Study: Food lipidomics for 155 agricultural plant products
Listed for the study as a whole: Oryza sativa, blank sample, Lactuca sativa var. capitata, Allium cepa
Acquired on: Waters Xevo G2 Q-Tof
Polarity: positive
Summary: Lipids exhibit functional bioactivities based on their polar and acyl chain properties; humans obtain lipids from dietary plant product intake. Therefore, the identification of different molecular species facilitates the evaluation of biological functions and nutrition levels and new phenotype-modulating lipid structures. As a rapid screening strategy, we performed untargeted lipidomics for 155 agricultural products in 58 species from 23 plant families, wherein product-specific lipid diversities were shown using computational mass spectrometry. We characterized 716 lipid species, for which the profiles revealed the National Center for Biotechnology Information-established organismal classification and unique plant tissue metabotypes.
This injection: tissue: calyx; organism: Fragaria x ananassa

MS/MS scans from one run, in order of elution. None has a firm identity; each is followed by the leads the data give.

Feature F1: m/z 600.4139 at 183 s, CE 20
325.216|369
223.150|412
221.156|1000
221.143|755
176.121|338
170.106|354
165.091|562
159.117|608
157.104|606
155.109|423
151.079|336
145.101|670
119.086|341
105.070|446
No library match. Formula: undetermined. Small ions: 159.117 C12H15+.

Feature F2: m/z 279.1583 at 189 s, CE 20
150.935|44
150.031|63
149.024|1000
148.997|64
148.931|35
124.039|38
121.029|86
Likely formula C16H22O4 ([M+H]+, ion C16H23O4+). A better scan would help confirm this.
Peak assignments: 121.029 C7H5O2+; 149.024 C8H5O3+
Ranked candidates for C16H22O4 [M+H]+: Dibutyl phthalate, CCCCOC(=O)c1ccccc1C(=O)OCCCC 30%; Diisobutyl phthalate, CC(C)COC(=O)c1ccccc1C(=O)OCC(C)C 7%; none of these 63%

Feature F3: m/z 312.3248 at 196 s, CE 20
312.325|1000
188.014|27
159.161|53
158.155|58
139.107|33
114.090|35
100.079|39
Best ion formula, uncertain: C20H42NO+.
Peak assignments: 114.090 C6H12NO+; 158.155 C9H20NO+; 312.325 C20H42NO+ precursor
Ranked candidates for C20H41NO [M+H]+: N-undecylnonanamide, CCCCCCCCCCCNC(=O)CCCCCCCC 20%; 2,5-dimethyl-N-undecylheptanamide, CCCCCCCCCCCNC(=O)C(C)CCC(C)CC 4%; none of these 76%

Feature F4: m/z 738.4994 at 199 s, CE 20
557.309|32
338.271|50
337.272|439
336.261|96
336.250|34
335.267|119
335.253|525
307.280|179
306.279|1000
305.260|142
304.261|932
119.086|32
[M+H]+ of C41H72NO8P; a weak lead is LNAPE 36:5|LNAPE 18:2/N-18:3, CCC=CCC=CCC=CCCCCCCCC(=O)NCCOP(=O)(O)OCC(O)COC(=O)CCCCCCCC=CCC=CCCCCC or something close to it.
Peak assignments: 306.279 C20H36NO+; 337.272 C21H37O3+; 338.271 C20H36NO3+
Ranked candidates for C41H72NO8P [M+H]+: LNAPE 36:5|LNAPE 18:2/N-18:3, CCC=CCC=CCC=CCCCCCCCC(=O)NCCOP(=O)(O)OCC(O)COC(=O)CCCCCCCC=CCC=CCCCCC 53%; none of these 47%

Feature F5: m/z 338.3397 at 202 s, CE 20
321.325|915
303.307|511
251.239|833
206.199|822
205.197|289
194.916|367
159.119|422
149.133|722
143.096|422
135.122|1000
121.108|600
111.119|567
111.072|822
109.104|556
Composition C22H44NO+; not identified further. A better scan would help confirm this. Some main peaks are unassigned, so the spectrum may be mixed.

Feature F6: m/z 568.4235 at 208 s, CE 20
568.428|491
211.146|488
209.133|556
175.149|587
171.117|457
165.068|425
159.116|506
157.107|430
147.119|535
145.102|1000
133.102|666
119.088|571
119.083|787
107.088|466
Composition C40H55O2+; not identified further. The selected precursor is its M+1 isotope peak.

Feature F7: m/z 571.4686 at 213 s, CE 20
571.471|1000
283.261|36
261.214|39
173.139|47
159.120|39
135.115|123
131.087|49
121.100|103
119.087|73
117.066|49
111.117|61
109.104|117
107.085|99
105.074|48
Best ion formula, uncertain: C37H63O4+. A better scan would help confirm this.
Peak assignments: 107.085 C8H11+; 111.117 C8H15+; 119.087 C9H11+; 121.100 C9H13+; 131.087 C10H11+; 135.115 C10H15+; 283.261 C18H35O2+; 571.471 C37H63O4+ precursor

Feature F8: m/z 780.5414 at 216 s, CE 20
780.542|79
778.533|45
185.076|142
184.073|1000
Likely formula C44H78NO8P ([M+H]+, ion C44H79NO8P+). Class: Glycerophospholipids. A better scan would help confirm this.
Peak assignments: 184.073 C5H15NO4P+

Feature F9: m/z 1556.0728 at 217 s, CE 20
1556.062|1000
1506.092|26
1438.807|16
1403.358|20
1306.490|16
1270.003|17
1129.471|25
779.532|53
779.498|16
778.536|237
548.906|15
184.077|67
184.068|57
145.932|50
Best ion formula, uncertain: C88H153N2O16P2+. This ion alone may not settle the call.

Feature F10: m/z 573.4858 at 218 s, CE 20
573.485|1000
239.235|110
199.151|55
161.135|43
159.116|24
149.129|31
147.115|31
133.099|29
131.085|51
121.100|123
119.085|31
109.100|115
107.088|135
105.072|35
Best ion formula, uncertain: C37H65O4+.
Peak assignments: 109.100 C8H13+; 119.085 C9H11+; 121.100 C9H13+; 131.085 C10H11+; 147.115 C11H15+; 159.116 C12H15+; 239.235 C16H31O+; 573.485 C37H65O4+ precursor

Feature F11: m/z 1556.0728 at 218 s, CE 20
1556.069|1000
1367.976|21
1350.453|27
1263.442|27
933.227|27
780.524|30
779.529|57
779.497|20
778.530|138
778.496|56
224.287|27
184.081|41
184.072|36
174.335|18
Best ion formula, uncertain: C88H153N2O16P2+. This ion alone may not settle the call.

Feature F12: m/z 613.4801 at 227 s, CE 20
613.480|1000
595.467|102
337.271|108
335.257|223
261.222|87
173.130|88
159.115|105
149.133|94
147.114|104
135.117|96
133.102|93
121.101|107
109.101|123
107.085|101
Likely formula C39H64O5 ([M+H]+, ion C39H65O5+).
Peak assignments: 107.085 C8H11+; 109.101 C8H13+; 121.101 C9H13+; 133.102 C10H13+; 135.117 C10H15+; 149.133 C11H17+; 261.222 C18H29O+; 335.257 C21H35O3+; 337.271 C21H37O3+; 595.467 C39H63O4+ loss of H2O; 613.480 C39H65O5+ precursor

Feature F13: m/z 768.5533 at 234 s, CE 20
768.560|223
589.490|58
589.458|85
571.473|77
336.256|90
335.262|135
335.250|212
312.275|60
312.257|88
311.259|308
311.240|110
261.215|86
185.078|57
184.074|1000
Best ion formula, uncertain: C43H79NO8P+.
Peak assignments: 184.074 C5H15NO4P+; 311.240 C22H31O+; 311.259 C19H35O3+; 571.473 C37H63O4+; 768.560 C43H79NO8P+ precursor

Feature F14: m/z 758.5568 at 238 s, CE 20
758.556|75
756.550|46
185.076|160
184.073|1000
Probably PC 34:2, C42H80NO8P, as [M+H]+. A better scan would help confirm this.
Peak assignments: 184.073 C5H15NO4P+

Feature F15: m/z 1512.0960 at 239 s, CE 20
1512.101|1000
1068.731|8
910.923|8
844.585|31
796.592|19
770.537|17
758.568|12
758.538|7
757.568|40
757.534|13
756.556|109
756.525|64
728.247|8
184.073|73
Composition C84H157N2O16P2+; not identified further. This ion alone may not settle the call.

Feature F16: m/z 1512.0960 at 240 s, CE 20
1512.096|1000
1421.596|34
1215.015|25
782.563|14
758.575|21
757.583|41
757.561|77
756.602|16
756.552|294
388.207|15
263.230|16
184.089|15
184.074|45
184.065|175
Composition C84H157N2O16P2+; not identified further. This ion alone may not settle the call.

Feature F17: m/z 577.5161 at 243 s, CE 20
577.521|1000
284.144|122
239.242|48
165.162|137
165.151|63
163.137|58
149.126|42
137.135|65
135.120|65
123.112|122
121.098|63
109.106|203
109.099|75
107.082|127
Best ion formula, uncertain: C37H69O4+. A better scan would help confirm this.

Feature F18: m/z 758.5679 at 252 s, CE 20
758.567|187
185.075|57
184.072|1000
A weak lead: PC 34:2, C42H80NO8P, [M+H]+.
Peak assignments: 184.072 C5H15NO4P+; 758.567 C42H81NO8P+ precursor

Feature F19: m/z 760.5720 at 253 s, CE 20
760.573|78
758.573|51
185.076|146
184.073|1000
Probably PC 34:2, C42H80NO8P, as [M+H]+. The selected precursor is its M+2 isotope peak.

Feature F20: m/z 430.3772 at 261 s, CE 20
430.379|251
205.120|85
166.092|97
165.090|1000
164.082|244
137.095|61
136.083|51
Best ion formula, uncertain: C29H49O2+. The selected precursor is its M+1 isotope peak.

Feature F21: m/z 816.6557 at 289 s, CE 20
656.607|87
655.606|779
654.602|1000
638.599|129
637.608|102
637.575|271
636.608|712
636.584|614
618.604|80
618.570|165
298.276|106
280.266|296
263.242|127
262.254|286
Best ion formula, uncertain: C46H90NO10+. A better scan would help confirm this.
Peak assignments: 262.254 C18H32N+; 280.266 C18H34NO+; 298.276 C18H36NO2+; 618.570 C36H76NO6+; 618.604 C44H76N+; 636.608 C44H78NO+; 637.575 C40H77O5+; 637.608 C41H81O4+; 654.602 C40H80NO5+; 655.606 C44H79O3+

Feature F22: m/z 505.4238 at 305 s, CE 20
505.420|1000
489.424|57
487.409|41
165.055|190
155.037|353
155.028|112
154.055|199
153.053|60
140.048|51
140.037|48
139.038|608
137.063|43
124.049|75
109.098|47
Best ion formula, uncertain: C32H57O4+. A better scan would help confirm this.
Peak assignments: 139.038 C7H7O3+; 153.053 C8H9O3+; 165.055 C9H9O3+; 505.420 C32H57O4+ precursor

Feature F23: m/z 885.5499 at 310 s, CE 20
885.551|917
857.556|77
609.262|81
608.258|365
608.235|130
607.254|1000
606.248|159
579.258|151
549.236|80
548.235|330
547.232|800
Likely formula C55H72N4O6 ([M+H]+, ion C55H73N4O6+). Class: Tetrapyrroles and derivatives.
Peak assignments: 547.232 C33H31N4O4+; 579.258 C34H35N4O5+; 607.254 C35H35N4O6+; 857.556 C54H73N4O5+ loss of CO; 885.551 C55H73N4O6+ precursor
Ranked candidates for C55H72N4O6 [M+H]+: C=CC1=C(C)C2=NC1=CC1=NC(=C(CC)C1=CO)C=c1[nH]c3c(c1C)C(=O)C(C(=O)OC)C=3C1=NC(=C2)C(C)C1CCC(=O)OCC=C(C)CCCC(C)CCCC(C)CCCC(C)C 30%; C=CC1=C(C)C2=NC1=CC1=NC(=CC3=NC4=C(C5=NC(=C2)C(C)C5CCC(=O)OCC=C(C)CCCC(C)CCCC(C)CCCC(C)C)C(O)(C(=O)OC)C(=O)C4=C3C)C(CC)=C1C 7%; C=CC1=C2C=C3N=C(C=c4[nH]c5c(c4C)C(=O)C(C(=O)OC)C=5C4=NC(=CC(=N2)C1=CO)C(C)C4CCC(=O)OCC=C(C)CCCC(C)CCCC(C)CCCC(C)C)C(CC)=C3C 4%; none of these 59%

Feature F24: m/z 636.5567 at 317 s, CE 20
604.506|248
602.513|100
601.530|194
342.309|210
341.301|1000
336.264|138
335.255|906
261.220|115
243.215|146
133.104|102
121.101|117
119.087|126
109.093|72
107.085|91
Best ion formula, uncertain: C39H74NO5+. Some main peaks are unassigned, so the spectrum may be mixed.

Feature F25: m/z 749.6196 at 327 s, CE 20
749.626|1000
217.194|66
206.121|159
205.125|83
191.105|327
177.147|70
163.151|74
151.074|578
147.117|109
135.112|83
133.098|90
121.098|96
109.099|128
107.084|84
Best ion formula, uncertain: C53H81O2+. A better scan would help confirm this.
Peak assignments: 107.084 C8H11+; 147.117 C11H15+; 151.074 C9H11O2+; 191.105 C12H15O2+; 217.194 C16H25+; 749.626 C53H81O2+ precursor
Ranked candidates for C53H80O2 [M+H]+: Plastoquinone, CC(C)=CCCC(C)=CCCC(C)=CCCC(C)=CCCC(C)=CCCC(C)=CCCC(C)=CCCC(C)=CCCC(C)=CCC1=CC(=O)C(C)=C(C)C1=O 31%; CC(C)=CCCC(C)=CCCC(C)=CCCC(C)=CCCC(C)=CCCC=C(C)CCC(C)=CCCC(C)=CCCC(C)=CCC1=CC(=O)C(C)=C(C)C1=O 7%; none of these 62%

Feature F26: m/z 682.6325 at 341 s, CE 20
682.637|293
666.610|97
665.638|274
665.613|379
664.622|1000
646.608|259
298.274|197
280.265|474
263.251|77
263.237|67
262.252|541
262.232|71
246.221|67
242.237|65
Likely formula C42H83NO5 ([M+H]+, ion C42H84NO5+). Class: Sphingolipids.
Peak assignments: 246.221 C17H28N+; 262.252 C18H32N+; 263.237 C18H31O+; 280.265 C18H34NO+; 298.274 C18H36NO2+; 646.608 C42H80NO3+ loss of 2 H2O; 664.622 C42H82NO4+ loss of H2O; 665.613 C42H81O5+ loss of NH3; 666.610 C41H80NO5+ loss of CH4; 682.637 C42H84NO5+ precursor

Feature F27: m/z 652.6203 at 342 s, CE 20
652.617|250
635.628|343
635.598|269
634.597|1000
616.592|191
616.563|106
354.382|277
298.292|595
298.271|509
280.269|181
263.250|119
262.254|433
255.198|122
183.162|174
Best ion formula, uncertain: C41H82NO4+.

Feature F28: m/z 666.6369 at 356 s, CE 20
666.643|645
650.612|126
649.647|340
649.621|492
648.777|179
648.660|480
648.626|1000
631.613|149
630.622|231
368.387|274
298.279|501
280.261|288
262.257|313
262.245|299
Likely formula C42H83NO4 ([M+H]+, ion C42H84NO4+). Some main peaks are unassigned, so the spectrum may be mixed.

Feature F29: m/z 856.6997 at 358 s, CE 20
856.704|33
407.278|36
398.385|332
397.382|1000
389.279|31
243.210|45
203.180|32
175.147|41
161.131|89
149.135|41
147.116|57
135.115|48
[M+NH4]+ of C53H90O7; a weak lead is CCCCCC=CCC=CCCCCCCCC(=O)OCC1OC(OC2CCC3(C)C(=CCC4C3CCC3(C)C(C(C)CCC(CC)C(C)C)CCC43)C2)C(O)C(O)C1O or something close to it.
Peak assignments: 135.115 C10H15+; 147.116 C11H15+; 161.131 C12H17+; 175.147 C13H19+; 243.210 C18H27+; 397.382 C29H49+; 856.704 C53H94NO7+ precursor
Ranked candidates for C53H90O7 [M+NH4]+: CCCCCC=CCC=CCCCCCCCC(=O)OCC1OC(OC2CCC3(C)C(=CCC4C3CCC3(C)C(C(C)CCC(CC)C(C)C)CCC43)C2)C(O)C(O)C1O 63%; CCCCCC=CCC=CCCCCCCCC(=O)OC1C(O)C(CO)OC(OC2CCC3(C)C(=CCC4C3CCC3(C)C(C(C)CCC(CC)C(C)C)CCC43)C2)C1O 9%; none of these 28%
